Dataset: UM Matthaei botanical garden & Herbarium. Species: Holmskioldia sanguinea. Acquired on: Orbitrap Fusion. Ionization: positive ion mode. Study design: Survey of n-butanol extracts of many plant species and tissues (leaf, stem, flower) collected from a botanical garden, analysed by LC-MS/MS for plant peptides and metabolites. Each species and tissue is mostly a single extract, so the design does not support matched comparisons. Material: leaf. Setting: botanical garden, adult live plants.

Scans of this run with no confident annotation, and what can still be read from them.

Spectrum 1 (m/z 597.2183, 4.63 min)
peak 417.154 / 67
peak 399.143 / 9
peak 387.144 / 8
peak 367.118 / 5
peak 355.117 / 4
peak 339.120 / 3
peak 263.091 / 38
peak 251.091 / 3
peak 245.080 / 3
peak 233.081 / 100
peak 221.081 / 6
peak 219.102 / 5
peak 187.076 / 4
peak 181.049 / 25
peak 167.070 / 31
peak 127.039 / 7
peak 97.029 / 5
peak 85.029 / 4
Tentatively COc1cc(C(=O)C2COC(c3cc(OC)c(OC4OC(CO)C(O)C(O)C4O)c(OC)c3)C2CO)cc(OC)c1O or a related isomer (C28H36O14, [M+H]+). Class: Lignan glycosides.
Assigned peaks: 417.154 C22H25O8+; 399.143 C22H23O7+; 387.144 C21H23O7+; 263.091 C14H15O5+; 233.081 C13H13O4+; 221.081 C12H13O4+; 219.102 C13H15O3+; 181.049 C9H9O4+; 167.070 C9H11O3+; 127.039 C6H7O3+; 97.029 C5H5O2+

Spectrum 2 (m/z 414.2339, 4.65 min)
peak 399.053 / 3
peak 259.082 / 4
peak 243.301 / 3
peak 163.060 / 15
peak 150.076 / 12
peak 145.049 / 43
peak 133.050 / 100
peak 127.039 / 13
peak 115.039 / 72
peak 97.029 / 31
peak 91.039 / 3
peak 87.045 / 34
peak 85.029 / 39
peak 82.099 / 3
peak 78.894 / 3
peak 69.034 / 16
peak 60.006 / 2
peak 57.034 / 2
Tentatively hexyl 6-O-pentopyranosylhexopyranoside, CCCCCCOC1OC(COC2OCC(O)C(O)C2O)C(O)C(O)C1O or a related isomer (C17H32O10, [M+NH4]+). Class: Fatty Acyls.
Assigned peaks: 163.060 C6H11O5+; 150.076 C5H12NO4+; 145.049 C6H9O4+; 133.050 C5H9O4+; 127.039 C6H7O3+; 115.039 C5H7O3+; 97.029 C5H5O2+; 87.045 C4H7O2+; 85.029 C4H5O2+; 69.034 C4H5O+
Chance of each structure for C17H32O10 [M+NH4]+: hexyl 6-O-pentopyranosylhexopyranoside, CCCCCCOC1OC(COC2OCC(O)C(O)C2O)C(O)C(O)C1O (0.58); 1-Hexanol arabinosylglucoside, CCCCCCOC1OC(COC2OC(CO)C(O)C2O)C(O)C(O)C1O (0.03); not listed (0.39)

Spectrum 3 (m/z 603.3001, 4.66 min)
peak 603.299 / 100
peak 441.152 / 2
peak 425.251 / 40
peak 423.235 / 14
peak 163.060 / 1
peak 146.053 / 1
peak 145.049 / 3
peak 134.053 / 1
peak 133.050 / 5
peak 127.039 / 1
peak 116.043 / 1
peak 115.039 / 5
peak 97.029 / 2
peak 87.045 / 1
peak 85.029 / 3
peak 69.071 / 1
C27H48NaO13+; most likely C27H48O13 as [M+Na]+. No structure assigned.
Assigned peaks: 603.299 precursor; 425.251 C21H38NaO7+; 423.235 C21H36NaO7+; 145.049 C6H9O4+; 133.050 C5H9O4+; 115.039 C5H7O3+; 85.029 C4H5O2+

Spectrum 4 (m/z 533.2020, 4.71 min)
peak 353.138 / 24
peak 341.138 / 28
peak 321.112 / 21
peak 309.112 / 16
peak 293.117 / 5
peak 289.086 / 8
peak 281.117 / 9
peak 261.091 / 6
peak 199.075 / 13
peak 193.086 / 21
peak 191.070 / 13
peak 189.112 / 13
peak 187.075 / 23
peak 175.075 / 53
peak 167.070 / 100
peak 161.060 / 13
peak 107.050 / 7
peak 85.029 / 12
Tentatively COc1cc(C2Oc3c(OC)cc(C=CCO)cc3C2COC2OC(CO)C(O)C(O)C2O)cc(OC)c1O or a related isomer (C27H34O12, [M+H-H2O]+). Class: 2-arylbenzofuran flavonoids.
Assigned peaks: 353.138 C21H21O5+; 341.138 C20H21O5+; 321.112 C20H17O4+; 309.112 C19H17O4+; 293.117 C19H17O3+; 289.086 C19H13O3+; 281.117 C18H17O3+; 261.091 C18H13O2+; 199.075 C13H11O2+; 193.086 C11H13O3+; 191.070 C11H11O3+; 189.112 C9H17O4+; 187.075 C12H11O2+; 175.075 C11H11O2+; 167.070 C9H11O3+; 161.060 C10H9O2+; 107.050 C7H7O+; 85.029 C4H5O2+

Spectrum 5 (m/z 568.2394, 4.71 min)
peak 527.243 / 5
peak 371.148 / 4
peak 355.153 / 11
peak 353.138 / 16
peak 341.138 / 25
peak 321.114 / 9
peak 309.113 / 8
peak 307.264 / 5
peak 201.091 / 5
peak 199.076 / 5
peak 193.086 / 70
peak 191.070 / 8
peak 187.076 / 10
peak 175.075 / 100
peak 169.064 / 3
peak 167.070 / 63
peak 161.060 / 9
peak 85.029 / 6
Tentatively COc1cc(C2Oc3c(OC)cc(C=CCO)cc3C2COC2OC(CO)C(O)C(O)C2O)cc(OC)c1O or a related isomer (C27H34O12, [M+NH4]+). Class: 2-arylbenzofuran flavonoids.
Assigned peaks: 341.138 C20H21O5+; 309.113 C19H17O4+; 201.091 C13H13O2+; 199.076 C13H11O2+; 193.086 C11H13O3+; 191.070 C11H11O3+; 187.076 C12H11O2+; 175.075 C11H11O2+; 167.070 C9H11O3+; 161.060 C10H9O2+; 85.029 C4H5O2+

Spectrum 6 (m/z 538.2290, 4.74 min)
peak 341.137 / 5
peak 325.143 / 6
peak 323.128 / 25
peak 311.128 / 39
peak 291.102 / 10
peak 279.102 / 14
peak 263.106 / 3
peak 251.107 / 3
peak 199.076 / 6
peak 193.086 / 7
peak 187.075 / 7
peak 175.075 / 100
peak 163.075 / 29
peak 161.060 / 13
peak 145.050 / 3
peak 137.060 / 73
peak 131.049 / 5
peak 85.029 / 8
Tentatively COc1cc(C2Oc3c(OC)cc(C=CCO)cc3C2COC2OC(CO)C(O)C(O)C2O)ccc1O or a related isomer (C26H32O11, [M+NH4]+). Class: 2-arylbenzofuran flavonoids.
Assigned peaks: 325.143 C20H21O4+; 311.128 C19H19O4+; 291.102 C19H15O3+; 279.102 C18H15O3+; 199.076 C13H11O2+; 193.086 C11H13O3+; 187.075 C12H11O2+; 175.075 C11H11O2+; 163.075 C10H11O2+; 161.060 C10H9O2+; 137.060 C8H9O2+; 131.049 C9H7O+; 85.029 C4H5O2+
Chance of each structure for C26H32O11 [M+NH4]+: Dehydrodiconiferyl alcohol 4-O-beta-D-glucopyranoside, COc1cc(C2Oc3c(OC)cc(C=CCO)cc3C2CO)ccc1OC1OC(CO)C(O)C(O)C1O (0.30); COc1cc(C2Oc3c(OC)cc(C=CCO)cc3C2COC2OC(CO)C(O)C(O)C2O)ccc1O (0.05); COc1cc(C2Oc3c(OC)cc(C=CCOC4OC(CO)C(O)C(O)C4O)cc3C2CO)ccc1O (0.05); not listed (0.60)

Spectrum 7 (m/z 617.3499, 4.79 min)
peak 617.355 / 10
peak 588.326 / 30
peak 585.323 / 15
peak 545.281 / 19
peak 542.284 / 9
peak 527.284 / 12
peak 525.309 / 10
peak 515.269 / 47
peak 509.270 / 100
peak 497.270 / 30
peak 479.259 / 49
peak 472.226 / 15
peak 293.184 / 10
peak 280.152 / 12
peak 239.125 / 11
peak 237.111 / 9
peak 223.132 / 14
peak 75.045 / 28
Neutral losses: CH4O to 585.323. Low-mass fragments fit 75.045 C3H7O2+.

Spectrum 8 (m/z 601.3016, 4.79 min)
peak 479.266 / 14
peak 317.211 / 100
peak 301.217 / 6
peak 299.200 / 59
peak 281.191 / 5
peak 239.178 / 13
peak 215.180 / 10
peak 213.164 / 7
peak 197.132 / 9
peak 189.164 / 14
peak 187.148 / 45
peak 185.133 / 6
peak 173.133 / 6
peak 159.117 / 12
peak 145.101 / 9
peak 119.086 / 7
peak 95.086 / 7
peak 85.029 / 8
C33H45O10+; most likely C33H44O10 as [M+H]+. No structure assigned.
Assigned peaks: 479.266 C26H39O8+; 317.211 C20H29O3+; 301.217 C20H29O2+; 299.200 C20H27O2+; 281.191 C20H25O+; 215.180 C16H23+; 213.164 C16H21+; 197.132 C15H17+; 189.164 C14H21+; 187.148 C14H19+; 185.133 C14H17+; 173.133 C13H17+; 159.117 C12H15+; 145.101 C11H13+; 119.086 C9H11+; 95.086 C7H11+; 85.029 C4H5O2+

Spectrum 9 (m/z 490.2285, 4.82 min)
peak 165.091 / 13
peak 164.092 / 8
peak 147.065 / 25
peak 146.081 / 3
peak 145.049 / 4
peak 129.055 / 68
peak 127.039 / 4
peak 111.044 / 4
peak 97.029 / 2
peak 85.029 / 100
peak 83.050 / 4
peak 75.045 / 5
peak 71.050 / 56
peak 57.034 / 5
Tentatively Eugenol rutinoside, C=CCc1ccc(OC2OC(COC3OC(C)C(O)C(O)C3O)C(O)C(O)C2O)c(OC)c1 or a related isomer (C22H32O11, [M+NH4]+).
Assigned peaks: 165.091 C10H13O2+; 164.092 C6H14NO4+; 147.065 C6H11O4+; 145.049 C6H9O4+; 129.055 C6H9O3+; 127.039 C6H7O3+; 85.029 C4H5O2+; 75.045 C3H7O2+; 71.050 C4H7O+; 57.034 C3H5O+
Chance of each structure for C22H32O11 [M+NH4]+: Eugenol rutinoside, C=CCc1ccc(OC2OC(COC3OC(C)C(O)C(O)C3O)C(O)C(O)C2O)c(OC)c1 (0.35); not listed (0.65)

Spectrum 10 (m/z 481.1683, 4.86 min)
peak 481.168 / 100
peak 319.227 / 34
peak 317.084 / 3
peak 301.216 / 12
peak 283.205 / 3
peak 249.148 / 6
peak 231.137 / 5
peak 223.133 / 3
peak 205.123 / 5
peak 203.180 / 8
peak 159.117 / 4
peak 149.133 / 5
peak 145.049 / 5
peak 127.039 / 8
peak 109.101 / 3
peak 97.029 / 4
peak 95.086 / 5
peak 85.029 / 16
C21H30NaO11+; most likely C21H30O11 as [M+Na]+. No structure assigned. This scan alone may not settle the call.
Assigned peaks: 481.168 precursor; 249.148 C15H21O3+; 231.137 C13H20NaO2+; 223.133 C13H19O3+; 205.123 C13H17O2+; 203.180 C15H23+; 159.117 C12H15+; 149.133 C11H17+; 145.049 C6H9O4+; 127.039 C6H7O3+; 109.101 C8H13+; 97.029 C5H5O2+; 95.086 C7H11+; 85.029 C4H5O2+

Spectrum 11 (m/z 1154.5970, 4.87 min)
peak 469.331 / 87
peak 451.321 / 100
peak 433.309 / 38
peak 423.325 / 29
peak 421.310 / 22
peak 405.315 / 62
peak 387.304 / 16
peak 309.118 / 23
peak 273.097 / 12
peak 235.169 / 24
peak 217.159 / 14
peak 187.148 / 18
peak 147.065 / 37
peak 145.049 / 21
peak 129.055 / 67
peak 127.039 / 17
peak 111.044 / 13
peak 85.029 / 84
C54H92NO25+; most likely C54H88O25 as [M+NH4]+. No structure assigned. Class: Prenol lipids.
Assigned peaks: 469.331 C30H45O4+; 451.321 C30H43O3+; 433.309 C30H41O2+; 423.325 C29H43O2+; 421.310 C29H41O2+; 405.315 C29H41O+; 387.304 C29H39+; 309.118 C12H21O9+; 273.097 C12H17O7+; 235.169 C15H23O2+; 217.159 C15H21O+; 187.148 C14H19+; 147.065 C6H11O4+; 145.049 C6H9O4+; 129.055 C6H9O3+; 127.039 C6H7O3+; 111.044 C6H7O2+; 85.029 C4H5O2+

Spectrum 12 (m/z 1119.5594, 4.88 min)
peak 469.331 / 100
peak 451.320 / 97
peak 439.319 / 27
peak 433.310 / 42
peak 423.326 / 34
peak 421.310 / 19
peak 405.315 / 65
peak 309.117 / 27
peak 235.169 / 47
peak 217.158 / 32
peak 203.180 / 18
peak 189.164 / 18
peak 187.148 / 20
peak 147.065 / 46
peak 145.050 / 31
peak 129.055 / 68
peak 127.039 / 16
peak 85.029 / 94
Tentatively CC1OC(OC2C(OC(=O)C34CCC(C)(C)CC3C3=CCC5C6(C)CC(O)C(OC7OC(CO)C(O)C(O)C7OC7OC(CO)C(O)C(O)C7O)C(C)(C=O)C6CCC5(C)C3(C)CC4)OC(CO)C(O)C2O)C(O)C(O)C1O or a related isomer (C54H86O24, [M+H]+).
Assigned peaks: 469.331 C30H45O4+; 451.320 C30H43O3+; 433.310 C30H41O2+; 423.326 C29H43O2+; 421.310 C29H41O2+; 405.315 C29H41O+; 235.169 C15H23O2+; 217.158 C15H21O+; 203.180 C15H23+; 189.164 C14H21+; 187.148 C14H19+; 147.065 C6H11O4+; 145.050 C6H9O4+; 129.055 C6H9O3+; 127.039 C6H7O3+; 85.029 C4H5O2+
Chance of each structure for C54H86O24 [M+H]+: CC1OC(OC2C(OC(=O)C34CCC(C)(C)CC3C3=CCC5C6(C)CC(O)C(OC7OC(CO)C(O)C(O)C7OC7OC(CO)C(O)C(O)C7O)C(C)(C=O)C6CCC5(C)C3(C)CC4)OC(CO)C(O)C2O)C(O)C(O)C1O (0.16); not listed (0.84)

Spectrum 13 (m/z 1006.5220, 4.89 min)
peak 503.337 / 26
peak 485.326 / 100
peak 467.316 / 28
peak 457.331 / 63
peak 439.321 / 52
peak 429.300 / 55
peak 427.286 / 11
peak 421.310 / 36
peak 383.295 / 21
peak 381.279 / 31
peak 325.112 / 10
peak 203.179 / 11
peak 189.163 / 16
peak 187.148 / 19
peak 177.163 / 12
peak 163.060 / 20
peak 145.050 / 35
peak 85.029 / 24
Tentatively CC1(C)CCC2(C(=O)OC3OC(CO)C(O)C(O)C3O)CCC3(C)C(=CCC4C5(C)CC(O)C(OC6OC(COC7OC(CO)C(O)C(O)C7O)C(O)C(O)C6O)C(C)(C(=O)O)C5CCC43C)C2C1 or a related isomer (C48H76O21, [M+NH4]+).
Assigned peaks: 503.337 C30H47O6+; 485.326 C30H45O5+; 467.316 C30H43O4+; 457.331 C29H45O4+; 439.321 C29H43O3+; 429.300 C27H41O4+; 427.286 C27H39O4+; 421.310 C29H41O2+; 383.295 C26H39O2+; 381.279 C26H37O2+; 203.179 C15H23+; 189.163 C14H21+; 187.148 C14H19+; 177.163 C13H21+; 163.060 C6H11O5+; 145.050 C6H9O4+; 85.029 C4H5O2+
Chance of each structure for C48H76O21 [M+NH4]+: C=C(C(=O)O)C1CCC2(C)C(CC=C3C4CC(C)(C)CCC4(C(=O)OC4OC(COC5OC(CO)C(O)C(O)C5O)C(O)C(OC5OC(CO)C(O)C(O)C5O)C4O)C(O)CC32C)C1(C)CCCO (0.07); CC1(C)CCC2(C(=O)OC3OC(CO)C(O)C(O)C3O)CCC3(C)C(=CCC4C5(C)CC(O)C(OC6OC(COC7OC(CO)C(O)C(O)C7O)C(O)C(O)C6O)C(C)(C(=O)O)C5CCC43C)C2C1 (0.05); CC1(C)CC2C3=CCC4C5(C)CCC(OC6OC(CO)C(O)C(O)C6O)C(C)(C(=O)O)C5CCC4(C)C3(C)CCC2(C(=O)OC2OC(COC3OC(CO)C(O)C(O)C3O)C(O)C(O)C2O)CC1O (0.03); not listed (0.85)

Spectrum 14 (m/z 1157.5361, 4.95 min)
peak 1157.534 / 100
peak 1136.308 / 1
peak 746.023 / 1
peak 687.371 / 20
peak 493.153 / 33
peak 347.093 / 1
C54H86NaO25+; most likely C54H86O25 as [M+Na]+. No structure assigned. Class: Prenol lipids.
Assigned peaks: 1157.534 precursor; 687.371 C36H56NaO11+; 493.153 C18H30NaO14+
Chance of each structure for C54H86O25 [M+Na]+: CC1OC(OC2C(CO)OC(OCC3OC(OC(=O)C45CCC(C)(C)CC4C4=CCC6C7(C)CC(O)C(O)C(C)(C(=O)O)C7CCC6(C)C4(C)CC5)C(OC4OC(CO)C(O)C(O)C4O)C(O)C3O)C(O)C2O)C(O)C(O)C1O (0.20); CC1(C)CCC2(C(=O)OC3OC(COC4OC(CO)C(O)C(O)C4O)C(O)C(O)C3O)CCC3(C)C(=CCC4C5(C)CCC(OC6OC(C(=O)O)C(O)C(O)C6OC6OC(CO)C(O)C(O)C6O)C(C)(CO)C5CCC43C)C2C1 (0.09); CC1OC(OC2C(OC3C(OC4C(O)CC5(C)C(CCC6(C)C5CC=C5C7CC(C)(C)CCC7(C(=O)OC7OC(CO)C(O)C(O)C7O)CCC56C)C4(C)C(=O)O)OC(CO)C(O)C3O)OC(CO)C(O)C2O)C(O)C(O)C1O (0.07); CC1(C(=O)OC2OC(COC3OC(CO)C(O)C(O)C3O)C(O)C(O)C2O)CCC2(C)CCC3(C)C(=CCC4C5(C)CCC(OC6OC(C(=O)O)C(O)C(O)C6OC6OC(CO)C(O)C(O)C6O)C(C)(CO)C5CCC43C)C2C1 (0.05); CC1(C)CCC2(C(=O)O)CCC3(C)C(=CCC4C5(C)CCC(OC6OC(CO)C(OC7OC(CO)C(O)C(O)C7O)C(O)C6OC6OC(CO)C(O)C(O)C6OC6OC(CO)C(O)C(O)C6O)C(C)(C(=O)O)C5CCC43C)C2C1 (0.04); not listed (0.55)

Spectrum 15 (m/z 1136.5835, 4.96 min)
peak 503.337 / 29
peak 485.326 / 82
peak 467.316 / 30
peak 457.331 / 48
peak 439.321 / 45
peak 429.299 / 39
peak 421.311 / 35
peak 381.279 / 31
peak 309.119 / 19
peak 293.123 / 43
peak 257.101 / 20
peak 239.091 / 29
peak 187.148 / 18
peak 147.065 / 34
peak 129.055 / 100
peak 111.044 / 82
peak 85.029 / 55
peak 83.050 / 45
Tentative composition C54H90NO24+. Class: Prenol lipids.
Assigned peaks: 503.337 C30H47O6+; 485.326 C30H45O5+; 467.316 C30H43O4+; 457.331 C29H45O4+; 439.321 C29H43O3+; 421.311 C29H41O2+; 381.279 C26H37O2+; 309.119 C12H21O9+; 293.123 C12H21O8+; 239.091 C12H15O5+; 187.148 C14H19+; 147.065 C6H11O4+; 129.055 C6H9O3+; 111.044 C6H7O2+; 85.029 C4H5O2+; 83.050 C5H7O+
